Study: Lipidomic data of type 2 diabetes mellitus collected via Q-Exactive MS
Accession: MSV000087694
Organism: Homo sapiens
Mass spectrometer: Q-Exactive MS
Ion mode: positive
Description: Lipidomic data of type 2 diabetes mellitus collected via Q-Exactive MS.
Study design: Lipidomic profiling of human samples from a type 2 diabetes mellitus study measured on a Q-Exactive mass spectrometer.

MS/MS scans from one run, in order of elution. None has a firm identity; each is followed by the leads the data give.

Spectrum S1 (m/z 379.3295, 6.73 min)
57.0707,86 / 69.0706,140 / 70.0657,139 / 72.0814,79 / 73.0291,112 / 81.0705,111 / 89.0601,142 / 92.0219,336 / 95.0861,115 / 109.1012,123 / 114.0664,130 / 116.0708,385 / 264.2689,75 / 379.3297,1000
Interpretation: Low-mass fragments fit 116.0708 C5H10NO2+, 114.0664 C4H8N3O+, 109.1012 C8H13+, 95.0861 C7H11+, 89.0601 C4H9O2+, 81.0705 C6H9+, 73.0291 C3H5O2+, 72.0814 C4H10N+, 70.0657 C4H8N+, 69.0706 C5H9+.

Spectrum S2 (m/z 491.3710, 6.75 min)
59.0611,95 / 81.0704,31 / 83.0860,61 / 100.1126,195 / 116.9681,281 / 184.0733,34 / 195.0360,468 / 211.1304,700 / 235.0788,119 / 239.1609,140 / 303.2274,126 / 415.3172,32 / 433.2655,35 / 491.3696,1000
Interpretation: Tentative composition C28H52NaO5+. Another ion of the same compound would help confirm this.

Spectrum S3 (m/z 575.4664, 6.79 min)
67.0548,212 (C5H7+) / 69.0706,144 (C5H9+) / 81.0705,273 (C6H9+) / 93.0701,160 (C7H9+) / 95.0860,358 (C7H11+) / 107.0856,150 (C8H11+) / 109.1014,199 (C8H13+) / 116.9683,205 / 121.1014,144 (C9H13+) / 195.0358,306 / 292.2029,242 / 461.3634,175 (C29H49O4+ (C7H14O lost)) / 530.4315,1000 / 557.4577,368 (C36H61O4+ (H2O lost))
Interpretation: The ion is C36H63O5+. This scan alone may not settle the call.

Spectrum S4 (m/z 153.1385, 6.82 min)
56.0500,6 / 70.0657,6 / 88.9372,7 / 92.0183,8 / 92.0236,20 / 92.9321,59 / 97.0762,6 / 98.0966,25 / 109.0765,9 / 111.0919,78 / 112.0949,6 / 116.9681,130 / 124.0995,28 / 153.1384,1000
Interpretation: The ion is C9H17N2+.

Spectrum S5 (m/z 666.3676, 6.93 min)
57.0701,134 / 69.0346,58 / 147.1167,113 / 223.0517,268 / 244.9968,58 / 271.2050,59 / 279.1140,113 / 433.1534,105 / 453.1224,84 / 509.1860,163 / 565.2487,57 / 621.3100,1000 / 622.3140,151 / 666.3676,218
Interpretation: Low-mass fragments fit 147.1167 C11H15+, 57.0701 C4H9+.

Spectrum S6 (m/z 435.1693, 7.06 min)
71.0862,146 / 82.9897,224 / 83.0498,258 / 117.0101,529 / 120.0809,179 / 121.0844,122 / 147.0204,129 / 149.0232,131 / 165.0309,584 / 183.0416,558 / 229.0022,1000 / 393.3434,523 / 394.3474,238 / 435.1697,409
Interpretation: Low-mass fragments fit 149.0232 C8H5O3+, 120.0809 C8H10N+, 83.0498 C5H7O+, 71.0862 C5H11+.

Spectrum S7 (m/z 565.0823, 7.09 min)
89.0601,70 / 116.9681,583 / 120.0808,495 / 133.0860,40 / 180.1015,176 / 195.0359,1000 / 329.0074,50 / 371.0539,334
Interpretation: Low-mass fragments fit 120.0808 C8H10N+, 89.0601 C4H9O2+.

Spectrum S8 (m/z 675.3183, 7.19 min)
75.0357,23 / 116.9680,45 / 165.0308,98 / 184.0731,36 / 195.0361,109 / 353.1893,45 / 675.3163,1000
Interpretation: Ranked ion formulas (unconfirmed): C35H46F3N4O4S+ 0.08.

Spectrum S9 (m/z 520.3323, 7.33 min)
69.0704,51 (C5H9+) / 74.0970,50 / 83.0862,48 (C6H11+) / 89.0602,1000 (C4H9O2+) / 92.0202,85 / 95.0861,45 (C7H11+) / 104.1074,87 / 109.1014,46 (C8H13+) / 133.0857,417 (C6H13O3+) / 177.1115,74 / 184.0733,68 / 326.3812,49 / 503.3063,302 (C22H47O12+ (NH3 lost)) / 520.3365,145 (precursor)
Interpretation: [M+NH4]+ of C22H46O12; probably undecaethylene glycol, OCCOCCOCCOCCOCCOCCOCCOCCOCCOCCOCCO or a near isomer. Class: Organooxygen compounds.
Structure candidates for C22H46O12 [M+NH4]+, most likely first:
undecaethylene glycol, OCCOCCOCCOCCOCCOCCOCCOCCOCCOCCOCCO (0.36)
not listed (0.64)

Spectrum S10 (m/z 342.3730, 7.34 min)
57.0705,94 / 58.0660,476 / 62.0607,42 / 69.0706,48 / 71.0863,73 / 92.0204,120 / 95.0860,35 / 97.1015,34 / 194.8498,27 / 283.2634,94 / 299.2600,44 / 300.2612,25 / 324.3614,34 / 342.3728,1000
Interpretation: Low-mass fragments fit 97.1015 C7H13+, 95.0860 C7H11+, 62.0607 C2H8NO+, 57.0705 C4H9+.

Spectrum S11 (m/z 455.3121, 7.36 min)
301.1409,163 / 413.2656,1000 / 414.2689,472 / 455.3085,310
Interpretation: Tentative composition C27H44NaO4+.

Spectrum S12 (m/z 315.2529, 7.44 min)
67.0549,719 (C5H7+) / 69.0704,382 (C5H9+) / 79.0549,149 (C6H7+) / 81.0704,975 (C6H9+) / 83.0860,162 (C6H11+) / 92.0220,253 / 95.0859,747 (C7H11+) / 97.1016,157 (C7H13+) / 107.0854,286 (C8H11+) / 109.1014,406 (C8H13+) / 121.1011,263 (C9H13+ (C9H22O4 lost)) / 123.1168,372 (C9H15+ (C9H20O4 lost)) / 135.1165,261 (C10H15+ (C8H20O4 lost)) / 279.2315,1000
Interpretation: The ion is C18H35O4+. Class: Fatty Acyls.

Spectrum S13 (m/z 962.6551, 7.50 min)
249.0668,191 / 305.1296,450 (C10H27O6P2+) / 361.1920,1000 (C14H35O6P2+) / 362.1950,80 / 417.2547,509 (C18H43O6P2+) / 418.2584,53 / 473.3172,969 (C22H51O6P2+) / 474.3210,118
Interpretation: Tentative composition C58H94NO6P2+. Class: Benzene and substituted derivatives. Another ion of the same compound would help confirm this.

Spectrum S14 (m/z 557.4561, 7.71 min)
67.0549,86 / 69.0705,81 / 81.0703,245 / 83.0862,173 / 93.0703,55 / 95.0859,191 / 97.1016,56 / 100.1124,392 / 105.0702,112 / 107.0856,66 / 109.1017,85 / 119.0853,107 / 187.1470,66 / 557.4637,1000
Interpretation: Low-mass fragments fit 109.1017 C8H13+, 107.0856 C8H11+, 105.0702 C8H9+, 100.1124 C6H14N+, 97.1016 C7H13+, 95.0859 C7H11+, 93.0703 C7H9+, 83.0862 C6H11+, 81.0703 C6H9+, 69.0705 C5H9+, 67.0549 C5H7+.

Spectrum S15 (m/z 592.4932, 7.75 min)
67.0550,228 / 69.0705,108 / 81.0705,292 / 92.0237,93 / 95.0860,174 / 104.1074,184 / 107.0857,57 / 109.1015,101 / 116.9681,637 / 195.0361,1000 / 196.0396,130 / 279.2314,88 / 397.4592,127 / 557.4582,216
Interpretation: The ion is C36H66NO5+. This scan alone may not settle the call. Some main peaks are unassigned, so the spectrum may be mixed.

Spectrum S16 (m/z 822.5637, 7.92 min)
86.0969,222 (C5H12N+) / 124.9999,115 (C2H6O4P+) / 184.0732,1000 (C5H15NO4P+) / 804.5481,90 / 822.5543,42
Interpretation: Ion C46H81NO9P+, likely [M+H]+ of C46H80NO9P; structure open.

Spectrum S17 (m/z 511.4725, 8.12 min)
55.0550,71 (C4H7+) / 57.0707,736 (C4H9+) / 71.0862,965 (C5H11+) / 85.0288,80 (C4H5O2+) / 85.1017,565 (C6H13+) / 89.0601,77 / 101.0600,403 (C5H9O2+) / 111.0443,400 (C6H7O2+) / 113.1326,68 (C8H17+) / 129.0547,481 (C6H9O3+) / 147.0653,212 (C6H11O4+) / 311.2593,248 (C19H35O3+) / 469.3289,1000 / 470.3322,616
Interpretation: The ion is C32H63O4+. Class: Fatty Acyls.

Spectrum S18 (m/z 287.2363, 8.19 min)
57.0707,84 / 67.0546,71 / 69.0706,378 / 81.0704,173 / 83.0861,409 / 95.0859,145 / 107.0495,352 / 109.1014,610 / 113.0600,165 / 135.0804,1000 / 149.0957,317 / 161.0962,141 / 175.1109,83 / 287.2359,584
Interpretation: Ranked ion formulas (unconfirmed): C20H31O+ 0.85. Under C20H31O+: main product ions: 161.0962 C11H13O+, 149.0957 C10H13O+, 135.0804 C9H11O+, 109.1014 C8H13+, 107.0495 C7H7O+, 95.0859 C7H11+, 83.0861 C6H11+, 81.0704 C6H9+, 69.0706 C5H9+, 67.0546 C5H7+, 57.0707 C4H9+.

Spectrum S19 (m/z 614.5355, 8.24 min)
57.0706,326 (C4H9+) / 69.0705,556 (C5H9+) / 81.0703,527 (C6H9+) / 83.0861,564 (C6H11+) / 95.0858,409 (C7H11+) / 97.1015,585 (C7H13+) / 111.1171,351 (C8H15+) / 116.9682,449 / 147.1167,314 (C11H15+) / 195.0358,420 / 245.2254,364 / 263.2367,518 (C18H31O+) / 281.2477,1000 (C18H33O2+) / 299.2575,989
Interpretation: Tentative composition C36H72NO6+.

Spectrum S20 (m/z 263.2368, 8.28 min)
67.0549,280 (C5H7+ (C13H24O lost)) / 81.0703,424 (C6H9+ (C12H22O lost)) / 93.0702,104 (C7H9+ (C11H22O lost)) / 95.0857,473 (C7H11+ (C11H20O lost)) / 107.0857,236 (C8H11+ (C10H20O lost)) / 109.1015,318 (C8H13+ (C10H18O lost)) / 119.0860,105 (C9H11+ (C9H20O lost)) / 121.1012,139 (C9H13+ (C9H18O lost)) / 133.1011,138 (C10H13+ (C8H18O lost)) / 141.0097,267 / 161.1320,133 (C12H17+ (C6H14O lost)) / 187.0515,345 / 245.2256,614 / 263.2364,1000 (precursor)
Interpretation: The ion is C18H31O+.

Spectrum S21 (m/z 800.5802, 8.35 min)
86.0970,188 (C5H12N+) / 124.9999,111 (C2H6O4P+) / 184.0731,1000 (C5H15NO4P+) / 185.0767,90 / 217.0177,79 / 781.5548,42 / 782.5644,100
Interpretation: Tentative composition C44H83NO9P+. Class: Glycerophospholipids.

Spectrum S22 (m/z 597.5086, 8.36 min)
67.0548,453 (C5H7+) / 69.0706,803 (C5H9+) / 81.0704,957 (C6H9+) / 83.0860,329 (C6H11+) / 92.0231,589 / 95.0860,1000 (C7H11+) / 97.1015,789 (C7H13+) / 100.1126,753 / 109.1012,266 (C8H13+) / 111.0919,818 / 116.9683,313 / 263.2377,305 (C18H31O+) / 311.7376,268 / 561.4896,268 (C36H65O4+ (2 H2O lost))
Interpretation: Ion C36H69O6+, likely [2M+H]+ of C18H34O3; structure open. Class: Fatty Acyls. Another ion of the same compound would help confirm this.

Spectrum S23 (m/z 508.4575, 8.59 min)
57.0706,301 (C4H9+) / 60.0815,192 / 69.0704,108 (C5H9+) / 71.0862,336 (C5H11+) / 81.0703,85 (C6H9+) / 85.1017,289 (C6H13+) / 89.0601,906 / 95.0859,108 (C7H11+) / 97.1017,90 (C7H13+) / 133.0859,468 / 239.1489,119 (C10H23O6+) / 467.3606,256 / 491.4299,1000 / 492.4341,93
Interpretation: Ion C28H62NO6+, likely [M+NH4]+ of C28H58O6; structure open.
Structure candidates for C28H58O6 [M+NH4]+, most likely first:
2-[2-[2-[2-(2-octadecoxyethoxy)ethoxy]ethoxy]ethoxy]ethanol, CCCCCCCCCCCCCCCCCCOCCOCCOCCOCCOCCO (0.49)
not listed (0.51)

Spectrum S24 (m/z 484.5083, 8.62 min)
57.0707,108 (C4H9+) / 58.0659,39 (C3H8N+) / 67.0547,66 (C5H7+) / 71.0861,81 (C5H11+) / 85.1015,77 (C6H13+) / 98.0968,150 (C6H12N+) / 101.0602,75 (C5H9O2+) / 109.1015,327 (C8H13+) / 378.4074,35 / 392.4243,272 / 448.4907,108 / 466.4979,639 (C31H64NO+ (H2O lost)) / 467.5018,90 / 484.5083,1000 (precursor)
Interpretation: Ion C31H66NO2+, likely [M+H]+ of C31H65NO2; structure open.

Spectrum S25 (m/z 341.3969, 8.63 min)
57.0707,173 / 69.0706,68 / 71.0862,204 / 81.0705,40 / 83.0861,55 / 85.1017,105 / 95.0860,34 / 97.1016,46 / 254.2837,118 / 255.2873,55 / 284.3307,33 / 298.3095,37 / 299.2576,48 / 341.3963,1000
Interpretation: Tentative composition C23H50N+. What was isolated is the M+1 isotope of that ion.

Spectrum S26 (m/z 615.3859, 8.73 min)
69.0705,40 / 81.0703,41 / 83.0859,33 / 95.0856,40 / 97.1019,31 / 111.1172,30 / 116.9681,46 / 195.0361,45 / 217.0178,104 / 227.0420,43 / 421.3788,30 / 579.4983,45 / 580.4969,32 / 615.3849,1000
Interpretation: The ion is C34H56NaO8+. Another ion of the same compound would help confirm this.

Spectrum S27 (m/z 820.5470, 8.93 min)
71.0735,87 / 86.0969,600 (C5H12N+) / 146.9814,383 (C2H5NaO4P+) / 184.0737,159 / 239.0004,48 / 636.4665,82 / 637.4804,1000 / 638.4751,166 / 761.4726,331 (C41H71NaO9P+ (C3H9N lost)) / 762.4739,83 / 820.5446,792 (precursor)
Interpretation: Ion C44H80NNaO9P+, likely [M+Na]+ of C44H80NO9P; structure open.

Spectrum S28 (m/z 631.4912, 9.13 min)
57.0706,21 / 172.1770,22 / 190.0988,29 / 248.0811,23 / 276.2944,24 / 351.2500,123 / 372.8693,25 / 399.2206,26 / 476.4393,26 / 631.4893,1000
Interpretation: Tentative composition C37H68NaO6+. Another ion of the same compound would help confirm this.

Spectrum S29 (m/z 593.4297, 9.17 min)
59.0610,72 (C2H7N2+) / 81.0704,69 (C6H9+) / 86.0970,169 (C5H12N+) / 92.0225,64 / 104.1073,872 (C5H14NO+) / 105.1105,69 / 116.9680,147 / 120.0809,1000 (C8H10N+) / 124.9999,104 / 180.1016,397 (C10H14NO2+) / 184.0733,214 (C9H12O4+•) / 195.0359,244
Interpretation: Tentative composition C37H57N2O4+.
